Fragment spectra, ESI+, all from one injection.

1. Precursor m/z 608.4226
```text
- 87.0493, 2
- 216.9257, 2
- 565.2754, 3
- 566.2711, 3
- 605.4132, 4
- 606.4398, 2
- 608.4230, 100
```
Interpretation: Tentative composition C36H60NNaO3P+. This ion alone may not settle the call. Elutes at 9.3 min.

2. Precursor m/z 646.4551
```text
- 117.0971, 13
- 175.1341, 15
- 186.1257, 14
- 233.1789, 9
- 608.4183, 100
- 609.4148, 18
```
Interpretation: Ranked ion formulas (unconfirmed): C34H64NO10+ (score 0.09, explains 73%). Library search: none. Elutes at 9.3 min.

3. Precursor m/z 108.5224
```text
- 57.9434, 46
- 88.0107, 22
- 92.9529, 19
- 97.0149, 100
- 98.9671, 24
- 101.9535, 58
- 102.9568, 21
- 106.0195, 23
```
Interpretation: Reads as inorganic or metal-containing ion. This scan alone may not settle the call. (p = 0.78). Elutes at 9.7 min.

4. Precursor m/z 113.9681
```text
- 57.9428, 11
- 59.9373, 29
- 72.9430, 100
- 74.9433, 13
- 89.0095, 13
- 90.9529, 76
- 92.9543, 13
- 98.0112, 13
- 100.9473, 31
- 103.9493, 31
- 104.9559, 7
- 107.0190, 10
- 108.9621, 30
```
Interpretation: Reads as inorganic or metal-containing ion. (p = 0.80). Elutes at 9.8 min.

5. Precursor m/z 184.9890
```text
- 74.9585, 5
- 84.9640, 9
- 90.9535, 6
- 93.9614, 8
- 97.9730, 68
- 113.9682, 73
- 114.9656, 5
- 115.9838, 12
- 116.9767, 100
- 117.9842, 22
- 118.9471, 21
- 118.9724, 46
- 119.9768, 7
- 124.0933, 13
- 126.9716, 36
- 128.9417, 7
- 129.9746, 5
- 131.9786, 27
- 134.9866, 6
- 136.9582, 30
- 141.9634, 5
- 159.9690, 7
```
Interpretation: Reads as inorganic or metal-containing ion. (p = 0.80). Elutes at 9.9 min.

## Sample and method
Sample origin: Staphylococcus aureus
Mass spectrometer: maXis
Preparation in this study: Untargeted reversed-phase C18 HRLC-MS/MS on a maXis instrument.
Medium: CA-MHB
Method: RP-C18 untargeted HRLC-MS/MS, maXis
Study: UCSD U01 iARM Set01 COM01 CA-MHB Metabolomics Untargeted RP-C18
Keywords: UCSD U01
